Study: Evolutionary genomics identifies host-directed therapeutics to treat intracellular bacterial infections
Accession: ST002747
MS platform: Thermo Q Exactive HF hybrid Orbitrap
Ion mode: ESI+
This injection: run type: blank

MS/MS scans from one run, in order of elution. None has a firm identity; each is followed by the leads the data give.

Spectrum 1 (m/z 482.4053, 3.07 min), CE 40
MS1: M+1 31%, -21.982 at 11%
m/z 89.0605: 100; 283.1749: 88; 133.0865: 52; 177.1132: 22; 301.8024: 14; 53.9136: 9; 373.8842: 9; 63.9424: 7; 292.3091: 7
Likely formula C25H52O7 ([M+NH4]+, ion C25H56NO7+). Class: Organooxygen compounds. This scan alone may not settle the call.
Chance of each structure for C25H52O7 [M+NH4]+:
0.22 CCCCCCCCCCCCCOCCOCCOCCOCCOCCOCCO
0.06 CCCCCCCCCCCC(C)OCCOCCOCCOCCOCCOCCO (in silico)
0.72 something else

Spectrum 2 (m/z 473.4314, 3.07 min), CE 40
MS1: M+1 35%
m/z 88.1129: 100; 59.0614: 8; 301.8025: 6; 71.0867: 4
Candidate ion formulas, none certain: C27H57N2O4+ (score 0.56, explains 46%). Under C27H57N2O4+: fragment formulas: 88.1129 C5H14N+, 71.0867 C5H11+, 59.0614 C2H7N2+. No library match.

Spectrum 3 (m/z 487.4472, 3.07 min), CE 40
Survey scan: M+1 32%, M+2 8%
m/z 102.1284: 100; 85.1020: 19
Candidate ion formulas, none certain: C28H59N2O4+ (score 0.87, explains 77%). Under C28H59N2O4+: fragment formulas: 102.1284 C6H16N+, 85.1020 C6H13+. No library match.

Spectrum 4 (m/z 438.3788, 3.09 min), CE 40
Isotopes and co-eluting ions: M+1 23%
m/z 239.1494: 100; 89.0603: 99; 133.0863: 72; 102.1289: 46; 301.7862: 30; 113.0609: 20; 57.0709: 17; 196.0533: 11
Ion formula probably C23H52NO6+. Class: Organooxygen compounds.
Annotated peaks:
57.0709 C4H9+
113.0609 C6H9O2+

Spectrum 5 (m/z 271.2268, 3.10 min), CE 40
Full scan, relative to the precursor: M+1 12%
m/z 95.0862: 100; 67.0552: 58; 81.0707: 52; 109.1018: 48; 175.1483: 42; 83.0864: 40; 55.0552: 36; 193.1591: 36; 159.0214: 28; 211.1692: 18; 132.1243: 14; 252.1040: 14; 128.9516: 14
Likely formula C16H30O3 ([M+H]+, ion C16H31O3+).
Annotated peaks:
55.0552 C4H7+
67.0552 C5H7+
81.0707 C6H9+
83.0864 C6H11+
95.0862 C7H11+
109.1018 C8H13+
175.1483 C13H19+
193.1591 C13H21O+

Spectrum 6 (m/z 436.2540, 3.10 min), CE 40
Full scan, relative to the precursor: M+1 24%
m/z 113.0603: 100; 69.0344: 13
Ion formula probably C20H38NO9+.
Chance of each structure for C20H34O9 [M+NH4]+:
0.27 C=C(C)C(=O)OCCOCCOCCOCCOCCOCCOC(=O)C(=C)C
0.04 COC1C=COC(C)C1OC1CC(O)C(OC2CC(OC)C(O)C(C)O2)C(C)O1
0.69 something else
Annotated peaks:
69.0344 C4H5O+
113.0603 C6H9O2+

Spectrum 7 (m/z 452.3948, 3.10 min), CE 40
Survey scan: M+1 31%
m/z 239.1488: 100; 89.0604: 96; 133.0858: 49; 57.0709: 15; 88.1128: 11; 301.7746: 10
Likely formula C24H50O6 ([M+NH4]+, ion C24H54NO6+). Class: Organooxygen compounds. This scan alone may not settle the call.
Chance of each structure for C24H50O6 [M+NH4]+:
0.46 CCCCCCCCCCCCCCOCCOCCOCCOCCOCCO
0.54 something else
Annotated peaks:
57.0709 C4H9+

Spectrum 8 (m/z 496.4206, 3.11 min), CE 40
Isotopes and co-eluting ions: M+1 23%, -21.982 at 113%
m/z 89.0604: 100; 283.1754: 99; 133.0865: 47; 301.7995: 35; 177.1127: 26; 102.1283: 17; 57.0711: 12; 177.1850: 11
Likely formula C26H54O7 ([M+NH4]+, ion C26H58NO7+).
Chance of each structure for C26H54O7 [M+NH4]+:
0.30 3,6,9,12,15,18-Hexaoxadotriacontan-1-ol, CCCCCCCCCCCCCCOCCOCCOCCOCCOCCOCCO
0.07 CCCCCCCCCCCCC(C)OCCOCCOCCOCCOCCOCCO (in silico)
0.63 something else
Annotated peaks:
57.0711 C4H9+

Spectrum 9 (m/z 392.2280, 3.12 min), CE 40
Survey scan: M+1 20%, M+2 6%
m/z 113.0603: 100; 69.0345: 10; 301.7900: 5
Tentatively C=C(C)C(=O)OCCOCCOCCOCCOCCOC(=O)C(=C)C or a related isomer (C18H30O8, [M+NH4]+).
Chance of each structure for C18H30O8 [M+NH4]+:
0.37 C=C(C)C(=O)OCCOCCOCCOCCOCCOC(=O)C(=C)C
0.63 something else
Annotated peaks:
69.0345 C4H5O+
113.0603 C6H9O2+

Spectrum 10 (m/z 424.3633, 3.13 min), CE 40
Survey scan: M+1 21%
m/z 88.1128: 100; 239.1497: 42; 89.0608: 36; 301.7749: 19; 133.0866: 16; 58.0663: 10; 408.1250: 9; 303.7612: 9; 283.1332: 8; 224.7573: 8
Ion formula probably C22H50NO6+. Class: Organooxygen compounds.
Annotated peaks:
239.1497 C10H23O6+

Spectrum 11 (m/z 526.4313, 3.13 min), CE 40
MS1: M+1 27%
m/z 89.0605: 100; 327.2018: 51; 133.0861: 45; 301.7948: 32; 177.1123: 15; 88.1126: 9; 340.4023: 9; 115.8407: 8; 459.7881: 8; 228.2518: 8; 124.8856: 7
Likely formula C27H56O8 ([M+NH4]+, ion C27H60NO8+). Class: Organooxygen compounds. This scan alone may not settle the call.
Chance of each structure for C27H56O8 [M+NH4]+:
0.17 CCCCCCCCCCCCCOCCOCCOCCOCCOCCOCCOCCO
0.09 CCCCCCCCCCCC(C)OCCOCCOCCOCCOCCOCCOCCO (in silico)
0.74 something else

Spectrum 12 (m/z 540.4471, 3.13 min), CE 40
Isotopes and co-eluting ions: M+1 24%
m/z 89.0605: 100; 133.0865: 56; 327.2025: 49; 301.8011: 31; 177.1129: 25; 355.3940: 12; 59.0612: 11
Tentatively CCCCCCCCCCCCCCOCCOCCOCCOCCOCCOCCOCCO or a related isomer (C28H58O8, [M+NH4]+). Class: Organooxygen compounds.
Chance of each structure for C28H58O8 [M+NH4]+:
0.59 CCCCCCCCCCCCCCOCCOCCOCCOCCOCCOCCOCCO
0.41 something else
Annotated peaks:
327.2025 C14H31O8+

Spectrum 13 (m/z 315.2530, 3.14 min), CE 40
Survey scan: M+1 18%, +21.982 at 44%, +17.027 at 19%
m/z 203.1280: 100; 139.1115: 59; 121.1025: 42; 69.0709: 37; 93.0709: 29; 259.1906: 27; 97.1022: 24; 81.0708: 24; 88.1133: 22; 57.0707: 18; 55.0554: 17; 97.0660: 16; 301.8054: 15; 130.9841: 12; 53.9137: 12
Ion formula C18H35O4+; adduct and structure open. This scan alone may not settle the call.

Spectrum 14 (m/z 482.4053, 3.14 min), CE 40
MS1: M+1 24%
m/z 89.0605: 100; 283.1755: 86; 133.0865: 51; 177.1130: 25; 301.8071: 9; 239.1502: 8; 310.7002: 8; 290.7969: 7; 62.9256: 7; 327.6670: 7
Likely formula C25H52O7 ([M+NH4]+, ion C25H56NO7+). Class: Organooxygen compounds.
Chance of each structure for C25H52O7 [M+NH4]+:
0.27 CCCCCCCCCCCCCOCCOCCOCCOCCOCCOCCO
0.08 CCCCCCCCCCCC(C)OCCOCCOCCOCCOCCOCCO (in silico)
0.65 something else
Annotated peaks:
239.1502 C10H23O6+

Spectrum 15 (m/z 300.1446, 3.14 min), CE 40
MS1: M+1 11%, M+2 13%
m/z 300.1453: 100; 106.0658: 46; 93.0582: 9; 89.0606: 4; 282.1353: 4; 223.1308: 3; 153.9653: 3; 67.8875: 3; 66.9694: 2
Candidate ion formulas, none certain: C14H22NO6+ (score 0.89, explains 69%). Top candidate: [M+H]+ of C14H21NO6. Under C14H22NO6+: main product ions: 282.1353 C14H20NO5+, 106.0658 C7H8N+, 89.0606 C4H9O2+. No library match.

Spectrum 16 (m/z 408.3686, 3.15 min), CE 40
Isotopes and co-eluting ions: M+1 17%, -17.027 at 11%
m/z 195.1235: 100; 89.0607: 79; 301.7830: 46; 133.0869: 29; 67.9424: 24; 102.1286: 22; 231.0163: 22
Ion formula probably C22H50NO5+. Class: Organooxygen compounds.
Annotated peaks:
195.1235 C8H19O5+

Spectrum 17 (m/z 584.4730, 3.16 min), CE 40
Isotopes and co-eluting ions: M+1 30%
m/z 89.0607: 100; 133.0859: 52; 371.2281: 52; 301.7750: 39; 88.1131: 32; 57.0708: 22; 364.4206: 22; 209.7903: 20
Ion formula probably C30H66NO9+. Class: Organooxygen compounds.
Annotated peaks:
57.0708 C4H9+
89.0607 C4H9O2+
133.0859 C6H13O3+

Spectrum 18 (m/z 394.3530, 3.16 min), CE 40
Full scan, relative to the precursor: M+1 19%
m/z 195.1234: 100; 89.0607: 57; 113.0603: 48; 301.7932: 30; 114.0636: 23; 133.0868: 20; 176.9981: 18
Likely formula C21H44O5 ([M+NH4]+, ion C21H48NO5+). Class: Organooxygen compounds.
Chance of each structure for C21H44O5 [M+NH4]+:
0.14 2-[2-[2-(2-tridecoxyethoxy)ethoxy]ethoxy]ethanol, CCCCCCCCCCCCCOCCOCCOCCOCCO
0.86 something else
Annotated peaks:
113.0603 C6H9O2+
195.1234 C8H19O5+

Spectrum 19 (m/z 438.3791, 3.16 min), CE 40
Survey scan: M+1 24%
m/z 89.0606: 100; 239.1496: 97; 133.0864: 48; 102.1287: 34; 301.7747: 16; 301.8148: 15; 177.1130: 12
Ion formula probably C23H52NO6+. Class: Organooxygen compounds.
Annotated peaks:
239.1496 C10H23O6+

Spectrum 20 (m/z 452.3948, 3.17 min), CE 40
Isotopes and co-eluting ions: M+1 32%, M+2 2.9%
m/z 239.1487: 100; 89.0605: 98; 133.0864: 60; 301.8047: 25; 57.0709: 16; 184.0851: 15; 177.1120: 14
Likely formula C24H50O6 ([M+NH4]+, ion C24H54NO6+). Class: Organooxygen compounds. This scan alone may not settle the call.
Chance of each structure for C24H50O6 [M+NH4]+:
0.46 CCCCCCCCCCCCCCOCCOCCOCCOCCOCCO
0.54 something else
Annotated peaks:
57.0709 C4H9+

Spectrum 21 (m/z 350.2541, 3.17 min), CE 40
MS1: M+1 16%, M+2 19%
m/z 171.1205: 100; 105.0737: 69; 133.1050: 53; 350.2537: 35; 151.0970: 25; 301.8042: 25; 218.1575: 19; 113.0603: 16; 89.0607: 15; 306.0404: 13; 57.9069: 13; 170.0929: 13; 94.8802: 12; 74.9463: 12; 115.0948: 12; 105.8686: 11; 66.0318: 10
Fragments with one fitting formula: 113.0603 C6H9O2+, 89.0607 C4H9O2+. No confident formula. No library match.

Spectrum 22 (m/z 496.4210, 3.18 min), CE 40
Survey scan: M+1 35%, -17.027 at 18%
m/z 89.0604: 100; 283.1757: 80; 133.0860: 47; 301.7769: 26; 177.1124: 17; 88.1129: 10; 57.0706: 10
Likely formula C26H54O7 ([M+NH4]+, ion C26H58NO7+). Class: Organooxygen compounds.
Chance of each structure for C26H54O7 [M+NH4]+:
0.30 3,6,9,12,15,18-Hexaoxadotriacontan-1-ol, CCCCCCCCCCCCCCOCCOCCOCCOCCOCCOCCO
0.07 CCCCCCCCCCCCC(C)OCCOCCOCCOCCOCCOCCO (in silico)
0.63 something else
Annotated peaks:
57.0706 C4H9+
